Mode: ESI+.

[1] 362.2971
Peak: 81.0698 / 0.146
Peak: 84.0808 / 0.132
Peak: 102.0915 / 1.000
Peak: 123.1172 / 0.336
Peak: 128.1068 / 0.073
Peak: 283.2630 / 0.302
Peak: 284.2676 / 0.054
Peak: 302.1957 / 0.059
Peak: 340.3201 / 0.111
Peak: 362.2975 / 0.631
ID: By mass alone: 123.1172 C9H15+, 102.0915 C5H12NO+, 84.0808 C5H10N+, 81.0698 C6H9+. RT 813 s.

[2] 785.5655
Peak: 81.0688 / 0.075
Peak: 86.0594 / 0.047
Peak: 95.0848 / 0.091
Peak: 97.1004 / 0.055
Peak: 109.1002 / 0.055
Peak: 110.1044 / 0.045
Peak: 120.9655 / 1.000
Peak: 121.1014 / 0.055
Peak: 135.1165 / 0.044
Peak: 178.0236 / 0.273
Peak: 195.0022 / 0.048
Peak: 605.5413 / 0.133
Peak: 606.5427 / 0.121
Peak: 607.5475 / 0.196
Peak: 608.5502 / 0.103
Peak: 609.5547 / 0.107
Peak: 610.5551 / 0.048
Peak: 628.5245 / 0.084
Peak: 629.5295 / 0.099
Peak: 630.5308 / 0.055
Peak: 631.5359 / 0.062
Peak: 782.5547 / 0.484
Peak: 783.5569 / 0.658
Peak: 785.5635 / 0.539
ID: By mass alone: 121.1014 C9H13+, 109.1002 C8H13+, 97.1004 C7H13+, 95.0848 C7H11+. RT 1033 s.

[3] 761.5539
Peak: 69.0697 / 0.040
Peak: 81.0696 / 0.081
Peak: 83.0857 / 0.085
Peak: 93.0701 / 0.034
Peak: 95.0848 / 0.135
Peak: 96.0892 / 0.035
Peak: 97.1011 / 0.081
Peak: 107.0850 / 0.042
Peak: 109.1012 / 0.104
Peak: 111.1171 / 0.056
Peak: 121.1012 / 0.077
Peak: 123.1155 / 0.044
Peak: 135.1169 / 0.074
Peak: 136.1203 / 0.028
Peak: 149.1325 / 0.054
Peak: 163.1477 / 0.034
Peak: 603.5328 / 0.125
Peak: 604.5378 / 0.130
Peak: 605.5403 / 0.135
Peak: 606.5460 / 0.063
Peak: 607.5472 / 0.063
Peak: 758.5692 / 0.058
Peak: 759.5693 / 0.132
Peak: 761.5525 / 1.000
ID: By mass alone: 163.1477 C12H19+, 149.1325 C11H17+, 135.1169 C10H15+, 121.1012 C9H13+, 111.1171 C8H15+, 109.1012 C8H13+, 107.0850 C8H11+, 97.1011 C7H13+, 95.0848 C7H11+, 93.0701 C7H9+, 83.0857 C6H11+, 81.0696 C6H9+, 69.0697 C5H9+. RT 1212 s.

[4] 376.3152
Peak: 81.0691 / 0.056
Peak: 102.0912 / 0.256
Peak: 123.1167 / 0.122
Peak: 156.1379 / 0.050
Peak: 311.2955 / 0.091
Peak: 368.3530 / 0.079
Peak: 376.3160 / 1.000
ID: By mass alone: 123.1167 C9H15+, 81.0691 C6H9+. RT 922 s.

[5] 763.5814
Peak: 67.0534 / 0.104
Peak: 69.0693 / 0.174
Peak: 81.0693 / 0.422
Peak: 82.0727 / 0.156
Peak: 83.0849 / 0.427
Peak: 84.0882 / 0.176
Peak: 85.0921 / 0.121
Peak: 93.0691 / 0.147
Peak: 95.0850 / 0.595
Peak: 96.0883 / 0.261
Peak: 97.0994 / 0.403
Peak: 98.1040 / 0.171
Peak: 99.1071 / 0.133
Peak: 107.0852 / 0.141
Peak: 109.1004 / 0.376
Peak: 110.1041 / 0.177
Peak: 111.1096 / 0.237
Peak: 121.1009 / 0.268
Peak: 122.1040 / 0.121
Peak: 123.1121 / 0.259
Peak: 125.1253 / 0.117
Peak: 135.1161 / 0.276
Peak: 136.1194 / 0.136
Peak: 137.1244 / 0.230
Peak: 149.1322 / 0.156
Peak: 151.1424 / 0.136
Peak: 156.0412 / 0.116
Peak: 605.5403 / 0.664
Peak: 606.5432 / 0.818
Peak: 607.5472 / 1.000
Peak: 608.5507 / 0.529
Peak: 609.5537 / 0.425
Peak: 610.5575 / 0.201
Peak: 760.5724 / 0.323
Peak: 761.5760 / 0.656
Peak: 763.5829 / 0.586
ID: By mass alone: 149.1322 C11H17+, 135.1161 C10H15+, 121.1009 C9H13+, 109.1004 C8H13+, 107.0852 C8H11+, 95.0850 C7H11+, 93.0691 C7H9+, 83.0849 C6H11+, 81.0693 C6H9+, 69.0693 C5H9+, 67.0534 C5H7+. RT 1031 s.

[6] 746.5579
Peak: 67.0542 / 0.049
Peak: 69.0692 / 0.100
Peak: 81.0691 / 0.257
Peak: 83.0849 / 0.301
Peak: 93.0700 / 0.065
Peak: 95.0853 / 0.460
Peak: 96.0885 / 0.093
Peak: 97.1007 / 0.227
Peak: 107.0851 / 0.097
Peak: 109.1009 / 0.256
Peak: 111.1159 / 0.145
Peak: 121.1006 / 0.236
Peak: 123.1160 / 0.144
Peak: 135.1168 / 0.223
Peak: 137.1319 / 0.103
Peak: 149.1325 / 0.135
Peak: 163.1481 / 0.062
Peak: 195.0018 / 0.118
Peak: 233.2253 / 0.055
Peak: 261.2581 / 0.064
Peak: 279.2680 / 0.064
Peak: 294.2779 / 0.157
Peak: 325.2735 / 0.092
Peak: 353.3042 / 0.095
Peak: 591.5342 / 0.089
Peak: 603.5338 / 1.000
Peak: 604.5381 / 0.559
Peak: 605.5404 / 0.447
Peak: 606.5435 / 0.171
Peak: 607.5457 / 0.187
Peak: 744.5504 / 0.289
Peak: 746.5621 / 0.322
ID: Probably PE 36:2, C41H78NO8P, as [M+H]+. The selected precursor is its M+2 isotope peak. (p = 0.78). RT 986 s.

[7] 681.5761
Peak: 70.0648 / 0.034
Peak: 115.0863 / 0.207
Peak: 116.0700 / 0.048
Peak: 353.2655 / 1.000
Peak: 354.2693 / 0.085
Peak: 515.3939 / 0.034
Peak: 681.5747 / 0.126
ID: [M+H]+ of C40H76N2O6; a weak lead is CCCCCCCCCCCCCC(CC(=O)NC(CCCN)C(=O)O)OC(=O)C(O)CCCCCCCCC1CC1CCCCCC or something close to it. (p = 0.51). RT 869 s.
Chance of each structure for C40H76N2O6 [M+H]+: CCCCCCCCCCCCCC(CC(=O)NC(CCCN)C(=O)O)OC(=O)C(O)CCCCCCCCC1CC1CCCCCC: 0.32; CCCCCCCCCCCCCC(CC(=O)NC(CCCN)C(=O)O)OC(=O)CC(O)CCCCCCCC1CC1CCCCCC: 0.32; something else: 0.36
Peak assignments: m/z 115.0863 C5H11N2O+; m/z 116.0700 C5H10NO2+; m/z 353.2655 C16H37N2O6+; m/z 681.5747 C40H77N2O6+ precursor

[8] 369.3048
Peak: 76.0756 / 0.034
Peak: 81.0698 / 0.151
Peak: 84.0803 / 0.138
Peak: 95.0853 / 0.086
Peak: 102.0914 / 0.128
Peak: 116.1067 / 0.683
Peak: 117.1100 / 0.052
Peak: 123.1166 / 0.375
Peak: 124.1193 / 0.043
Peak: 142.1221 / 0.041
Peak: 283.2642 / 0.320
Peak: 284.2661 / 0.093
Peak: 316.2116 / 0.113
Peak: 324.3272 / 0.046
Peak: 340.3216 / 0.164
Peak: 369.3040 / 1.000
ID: By mass alone: 123.1166 C9H15+, 102.0914 C5H12NO+, 95.0853 C7H11+, 84.0803 C5H10N+, 81.0698 C6H9+. RT 840 s.

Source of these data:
Source: Burkholderia cenocepacia
Mass spectrometer: impact II
Extract: ethyl acetate
Method: positive mode, impact II
Genotype: hmgA mutant (pyomelanin-producing)
Strain: K56-2
Medium: M9 minimal medium
Dataset: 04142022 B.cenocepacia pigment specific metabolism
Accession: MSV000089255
